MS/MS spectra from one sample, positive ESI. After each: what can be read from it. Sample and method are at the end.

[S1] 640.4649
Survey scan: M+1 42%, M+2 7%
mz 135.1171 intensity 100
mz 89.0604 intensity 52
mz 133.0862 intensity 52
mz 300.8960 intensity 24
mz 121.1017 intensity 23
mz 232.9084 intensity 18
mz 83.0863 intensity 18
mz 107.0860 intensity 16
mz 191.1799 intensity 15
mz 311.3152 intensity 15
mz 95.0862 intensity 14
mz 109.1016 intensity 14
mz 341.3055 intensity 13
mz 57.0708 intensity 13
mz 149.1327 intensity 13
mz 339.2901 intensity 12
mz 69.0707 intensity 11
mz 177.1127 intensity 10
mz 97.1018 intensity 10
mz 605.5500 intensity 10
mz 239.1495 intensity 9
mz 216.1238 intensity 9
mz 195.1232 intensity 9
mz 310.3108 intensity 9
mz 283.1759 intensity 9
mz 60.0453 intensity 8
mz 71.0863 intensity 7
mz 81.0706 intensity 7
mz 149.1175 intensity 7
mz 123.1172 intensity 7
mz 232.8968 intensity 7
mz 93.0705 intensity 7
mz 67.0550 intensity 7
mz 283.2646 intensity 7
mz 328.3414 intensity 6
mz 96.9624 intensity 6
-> Ion formula probably C32H66NO11+. The call may need more than this one scan. (p = 0.79). RT = 15.1 min Collision energy 27.5.
Fragment ions: 57.0708 = C4H9+; 67.0550 = C5H7+; 69.0707 = C5H9+; 71.0863 = C5H11+; 81.0706 = C6H9+; 83.0863 = C6H11+; 89.0604 = C4H9O2+; 93.0705 = C7H9+; 95.0862 = C7H11+; 97.1018 = C7H13+; 107.0860 = C8H11+; 109.1016 = C8H13+; 121.1017 = C9H13+; 123.1172 = C9H15+; 133.0862 = C6H13O3+; 135.1171 = C10H15+; 149.1175 = C7H17O3+; 149.1327 = C11H17+; 177.1127 = C8H17O4+; 191.1799 = C14H23+; 195.1232 = C8H19O5+; 216.1238 = C10H18NO4+; 239.1495 = C10H23O6+; 283.1759 = C12H27O7+; 283.2646 = C18H35O2+; 310.3108 = C20H40NO+; 339.2901 = C21H39O3+; 341.3055 = C21H41O3+

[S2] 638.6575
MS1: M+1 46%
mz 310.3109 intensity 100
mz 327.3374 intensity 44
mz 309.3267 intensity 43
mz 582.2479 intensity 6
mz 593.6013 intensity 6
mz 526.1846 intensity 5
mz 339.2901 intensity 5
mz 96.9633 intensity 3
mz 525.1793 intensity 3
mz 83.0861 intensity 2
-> Ranked ion formulas (unconfirmed): C40H84N3O2+ 0.50. Assuming C40H84N3O2+: peaks explained: 593.6013 C38H77N2O2+, 327.3374 C20H43N2O+, 310.3109 C20H40NO+, 309.3267 C20H41N2+. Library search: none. RT = 15.1 min Collision energy 27.5.

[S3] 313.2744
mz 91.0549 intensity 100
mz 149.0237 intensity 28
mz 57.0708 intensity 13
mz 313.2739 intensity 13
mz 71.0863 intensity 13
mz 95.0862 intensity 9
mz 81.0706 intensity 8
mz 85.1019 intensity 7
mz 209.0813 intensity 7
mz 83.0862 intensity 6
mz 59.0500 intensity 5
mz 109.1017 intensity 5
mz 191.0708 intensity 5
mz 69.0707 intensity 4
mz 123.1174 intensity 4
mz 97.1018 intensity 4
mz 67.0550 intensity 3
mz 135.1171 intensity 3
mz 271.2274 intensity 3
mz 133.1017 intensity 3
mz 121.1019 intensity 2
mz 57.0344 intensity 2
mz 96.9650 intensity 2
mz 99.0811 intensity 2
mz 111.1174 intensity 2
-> A weak lead: MG 16:0, C19H38O4, [M+H-H2O]+. (p = 0.55) The spectrum may be mixed. RT = 15.2 min Collision energy 27.5.
Fragment ions: 57.0708 = C4H9+; 59.0500 = C3H7O+; 69.0707 = C5H9+; 71.0863 = C5H11+; 81.0706 = C6H9+; 83.0862 = C6H11+; 85.1019 = C6H13+; 91.0549 = C7H7+; 95.0862 = C7H11+; 109.1017 = C8H13+; 313.2739 = C19H37O3+ precursor

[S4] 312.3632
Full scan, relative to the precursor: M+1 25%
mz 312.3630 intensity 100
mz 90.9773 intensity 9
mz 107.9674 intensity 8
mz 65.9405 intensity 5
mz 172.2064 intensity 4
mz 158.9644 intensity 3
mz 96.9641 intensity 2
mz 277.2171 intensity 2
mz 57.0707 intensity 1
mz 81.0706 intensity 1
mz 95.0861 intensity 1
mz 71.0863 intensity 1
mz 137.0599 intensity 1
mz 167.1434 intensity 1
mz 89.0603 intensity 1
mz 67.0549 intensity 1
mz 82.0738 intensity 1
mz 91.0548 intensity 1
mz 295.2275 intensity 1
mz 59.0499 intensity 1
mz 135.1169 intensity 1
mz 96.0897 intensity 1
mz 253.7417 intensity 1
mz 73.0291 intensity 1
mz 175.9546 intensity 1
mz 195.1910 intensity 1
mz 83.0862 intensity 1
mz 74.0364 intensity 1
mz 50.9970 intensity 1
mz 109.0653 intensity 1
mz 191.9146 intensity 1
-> Ion formula probably C21H46N+. The call may need more than this one scan. RT = 15.1 min Collision energy 27.5.

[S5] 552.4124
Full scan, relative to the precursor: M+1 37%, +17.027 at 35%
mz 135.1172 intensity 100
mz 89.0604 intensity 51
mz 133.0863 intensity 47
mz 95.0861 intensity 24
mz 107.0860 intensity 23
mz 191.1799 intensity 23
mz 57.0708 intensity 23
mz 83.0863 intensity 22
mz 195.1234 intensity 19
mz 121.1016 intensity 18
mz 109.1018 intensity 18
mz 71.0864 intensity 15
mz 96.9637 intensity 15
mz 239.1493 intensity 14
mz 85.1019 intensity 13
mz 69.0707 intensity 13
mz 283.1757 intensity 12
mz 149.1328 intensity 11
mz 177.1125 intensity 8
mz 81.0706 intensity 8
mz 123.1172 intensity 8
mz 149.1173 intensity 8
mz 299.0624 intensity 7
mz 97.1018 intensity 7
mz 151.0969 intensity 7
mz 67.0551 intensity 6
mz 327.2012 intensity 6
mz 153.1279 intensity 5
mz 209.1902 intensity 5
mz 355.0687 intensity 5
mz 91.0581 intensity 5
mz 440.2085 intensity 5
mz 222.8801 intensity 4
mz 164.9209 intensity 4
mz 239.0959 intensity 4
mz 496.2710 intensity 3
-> Ion formula probably C28H58NO9+. (p = 0.64). RT = 15.2 min Collision energy 27.5.
Fragment ions: 57.0708 = C4H9+; 67.0551 = C5H7+; 69.0707 = C5H9+; 71.0864 = C5H11+; 81.0706 = C6H9+; 83.0863 = C6H11+; 85.1019 = C6H13+; 89.0604 = C4H9O2+; 95.0861 = C7H11+; 97.1018 = C7H13+; 107.0860 = C8H11+; 109.1018 = C8H13+; 121.1016 = C9H13+; 123.1172 = C9H15+; 133.0863 = C6H13O3+; 135.1172 = C10H15+; 149.1173 = C7H17O3+; 149.1328 = C11H17+; 151.0969 = C6H15O4+; 153.1279 = C10H17O+; 177.1125 = C8H17O4+; 191.1799 = C14H23+; 195.1234 = C8H19O5+; 209.1902 = C14H25O+; 239.1493 = C10H23O6+; 283.1757 = C12H27O7+

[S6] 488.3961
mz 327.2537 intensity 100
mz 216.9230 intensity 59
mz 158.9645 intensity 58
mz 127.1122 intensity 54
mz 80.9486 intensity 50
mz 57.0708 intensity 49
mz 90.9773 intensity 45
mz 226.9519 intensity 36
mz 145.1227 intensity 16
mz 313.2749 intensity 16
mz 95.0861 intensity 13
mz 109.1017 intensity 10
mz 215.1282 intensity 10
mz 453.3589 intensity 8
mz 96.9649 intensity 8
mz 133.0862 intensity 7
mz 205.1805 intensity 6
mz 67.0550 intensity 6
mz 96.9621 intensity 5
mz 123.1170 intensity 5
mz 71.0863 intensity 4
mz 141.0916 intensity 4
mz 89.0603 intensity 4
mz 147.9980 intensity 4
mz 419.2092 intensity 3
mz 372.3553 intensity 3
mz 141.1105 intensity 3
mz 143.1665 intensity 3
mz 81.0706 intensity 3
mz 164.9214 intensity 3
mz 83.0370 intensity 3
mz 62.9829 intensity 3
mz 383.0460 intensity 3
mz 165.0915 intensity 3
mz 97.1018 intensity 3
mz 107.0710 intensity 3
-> Ion formula probably C27H54NO6+. The spectrum may be mixed. RT = 15.1 min Collision energy 27.5.
Fragment ions: 57.0708 = C4H9+; 67.0550 = C5H7+; 71.0863 = C5H11+; 95.0861 = C7H11+; 109.1017 = C8H13+; 123.1170 = C9H15+; 127.1122 = C8H15O+; 145.1227 = C8H17O2+; 205.1805 = C11H25O3+; 215.1282 = C11H19O4+; 313.2749 = C19H37O3+; 327.2537 = C19H35O4+; 453.3589 = C27H49O5+ (H2O + NH3 lost)

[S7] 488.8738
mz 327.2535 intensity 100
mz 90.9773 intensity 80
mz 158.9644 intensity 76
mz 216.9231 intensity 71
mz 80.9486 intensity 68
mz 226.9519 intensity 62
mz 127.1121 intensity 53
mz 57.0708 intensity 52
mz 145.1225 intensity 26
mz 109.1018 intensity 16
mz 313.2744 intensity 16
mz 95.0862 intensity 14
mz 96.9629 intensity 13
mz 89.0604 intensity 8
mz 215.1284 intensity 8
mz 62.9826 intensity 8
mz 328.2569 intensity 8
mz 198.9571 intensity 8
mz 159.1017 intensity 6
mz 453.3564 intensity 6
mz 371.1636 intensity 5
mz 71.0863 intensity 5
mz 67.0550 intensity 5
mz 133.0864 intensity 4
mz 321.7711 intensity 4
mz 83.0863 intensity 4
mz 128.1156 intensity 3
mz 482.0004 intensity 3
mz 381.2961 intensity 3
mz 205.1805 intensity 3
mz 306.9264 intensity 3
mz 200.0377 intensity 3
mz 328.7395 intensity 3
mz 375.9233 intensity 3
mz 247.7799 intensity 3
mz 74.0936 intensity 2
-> Probably not a sample metabolite as such: salt cluster ion, C6O6ClF9Na5+. (p = 0.73) The spectrum may be mixed. RT = 15.1 min Collision energy 27.5.

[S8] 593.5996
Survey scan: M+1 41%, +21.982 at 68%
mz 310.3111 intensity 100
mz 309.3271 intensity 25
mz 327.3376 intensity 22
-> Likely CCCCCCCCCCCCCCCCCC(=O)NCCNC(=O)CCCCCCCCCCCCCCCCC or a close isomer (C38H76N2O2, [M+H]+). Class: Fatty Acyls. (p = 0.75). RT = 15.2 min Collision energy 27.5.
Fragment ions: 309.3271 = C20H41N2+; 310.3111 = C20H40NO+; 327.3376 = C20H43N2O+
Candidates for C38H76N2O2 [M+H]+, with the chance of each: CCCCCCCCCCCCCCCCCC(=O)NCCNC(=O)CCCCCCCCCCCCCCCCC: 75%; none of these: 25%

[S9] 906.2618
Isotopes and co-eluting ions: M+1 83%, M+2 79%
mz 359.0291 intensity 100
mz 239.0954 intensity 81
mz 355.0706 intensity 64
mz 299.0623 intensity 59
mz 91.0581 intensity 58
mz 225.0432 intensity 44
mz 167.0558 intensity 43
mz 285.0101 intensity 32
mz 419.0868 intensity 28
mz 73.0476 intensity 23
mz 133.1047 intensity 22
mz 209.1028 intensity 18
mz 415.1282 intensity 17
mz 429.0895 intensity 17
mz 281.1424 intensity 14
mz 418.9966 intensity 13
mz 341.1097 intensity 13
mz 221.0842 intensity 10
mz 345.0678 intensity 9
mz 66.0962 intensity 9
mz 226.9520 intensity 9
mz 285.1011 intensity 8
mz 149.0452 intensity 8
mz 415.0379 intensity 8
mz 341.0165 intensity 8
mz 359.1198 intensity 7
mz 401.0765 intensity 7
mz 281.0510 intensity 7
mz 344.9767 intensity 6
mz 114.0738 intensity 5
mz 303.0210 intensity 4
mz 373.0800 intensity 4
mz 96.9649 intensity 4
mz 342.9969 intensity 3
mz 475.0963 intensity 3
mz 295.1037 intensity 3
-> Reads as siloxane background ion. (p = 0.95). RT = 15.3 min Collision energy 27.5.

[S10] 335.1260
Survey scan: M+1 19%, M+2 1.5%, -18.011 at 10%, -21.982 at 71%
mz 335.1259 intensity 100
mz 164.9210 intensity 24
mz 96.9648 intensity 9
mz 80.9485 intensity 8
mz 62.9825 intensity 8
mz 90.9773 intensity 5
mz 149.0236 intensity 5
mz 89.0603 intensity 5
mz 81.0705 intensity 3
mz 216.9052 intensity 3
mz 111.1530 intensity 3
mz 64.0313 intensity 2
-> The ion is C19H20NaO4+. This ion alone may not settle the call. RT = 15.1 min Collision energy 27.5.

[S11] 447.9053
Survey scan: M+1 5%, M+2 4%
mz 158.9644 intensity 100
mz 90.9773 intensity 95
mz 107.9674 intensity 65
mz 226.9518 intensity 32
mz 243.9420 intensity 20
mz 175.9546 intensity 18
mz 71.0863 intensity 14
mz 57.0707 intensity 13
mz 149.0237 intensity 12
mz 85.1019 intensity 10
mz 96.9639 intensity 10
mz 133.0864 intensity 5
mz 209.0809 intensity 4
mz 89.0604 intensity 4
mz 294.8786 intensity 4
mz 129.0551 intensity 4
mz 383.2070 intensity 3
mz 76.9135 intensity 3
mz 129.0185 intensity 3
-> Reads as inorganic or metal-containing ion. (p = 0.80). RT = 15.2 min Collision energy 27.5.

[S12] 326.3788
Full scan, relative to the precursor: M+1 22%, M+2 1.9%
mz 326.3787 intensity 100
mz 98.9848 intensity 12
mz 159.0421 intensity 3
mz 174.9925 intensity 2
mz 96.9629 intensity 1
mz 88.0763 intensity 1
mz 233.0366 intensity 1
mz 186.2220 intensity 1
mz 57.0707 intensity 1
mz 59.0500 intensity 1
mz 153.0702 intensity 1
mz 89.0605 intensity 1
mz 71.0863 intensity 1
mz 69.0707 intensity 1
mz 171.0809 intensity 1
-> Ion formula probably C22H48N+. RT = 15.1 min Collision energy 27.5.

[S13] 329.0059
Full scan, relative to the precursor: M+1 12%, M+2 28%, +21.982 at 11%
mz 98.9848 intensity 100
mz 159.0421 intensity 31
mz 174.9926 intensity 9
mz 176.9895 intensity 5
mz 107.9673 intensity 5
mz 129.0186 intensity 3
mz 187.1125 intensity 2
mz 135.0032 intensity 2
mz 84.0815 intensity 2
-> Ion formula probably C9H19Cl3O4P+. The selected precursor is its M+2 isotope peak. RT = 15.1 min Collision energy 27.5.

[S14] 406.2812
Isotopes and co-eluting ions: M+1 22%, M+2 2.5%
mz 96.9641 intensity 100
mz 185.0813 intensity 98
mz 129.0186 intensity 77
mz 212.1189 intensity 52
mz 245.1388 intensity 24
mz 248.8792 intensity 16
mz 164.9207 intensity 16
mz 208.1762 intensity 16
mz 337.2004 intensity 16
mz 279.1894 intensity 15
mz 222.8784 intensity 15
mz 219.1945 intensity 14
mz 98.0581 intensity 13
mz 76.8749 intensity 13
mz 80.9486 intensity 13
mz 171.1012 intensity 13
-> Ion C20H40NO7+, likely [M+NH4]+ of C20H36O7; structure open. RT = 15.2 min Collision energy 27.5.

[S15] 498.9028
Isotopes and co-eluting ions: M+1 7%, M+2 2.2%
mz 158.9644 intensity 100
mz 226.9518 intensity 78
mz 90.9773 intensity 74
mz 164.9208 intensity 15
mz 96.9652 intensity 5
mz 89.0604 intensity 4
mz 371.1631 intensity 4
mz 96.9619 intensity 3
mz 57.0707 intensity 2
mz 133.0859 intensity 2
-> Reads as inorganic or metal-containing ion. (p = 0.80). RT = 15.2 min Collision energy 27.5.

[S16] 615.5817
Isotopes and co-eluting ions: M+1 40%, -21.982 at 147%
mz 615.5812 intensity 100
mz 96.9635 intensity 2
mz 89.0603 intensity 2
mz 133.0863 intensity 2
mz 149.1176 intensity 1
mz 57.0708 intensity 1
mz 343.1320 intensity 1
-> The ion is C38H76N2NaO2+. Class: Fatty Acyls. This ion alone may not settle the call. (p = 0.98). RT = 15.2 min Collision energy 27.5.
Fragment ions: 57.0708 = C4H9+; 615.5812 = C38H76N2NaO2+ precursor

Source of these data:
Sample origin: Homo sapiens
Acquired on: Thermo Q Exactive Orbitrap
Sample: clinical group: healthy; material: adipose tissue; extract: acetonitrile phase (polar lipids); sample source: Gluteal WAT; extraction phase: ACN
Study: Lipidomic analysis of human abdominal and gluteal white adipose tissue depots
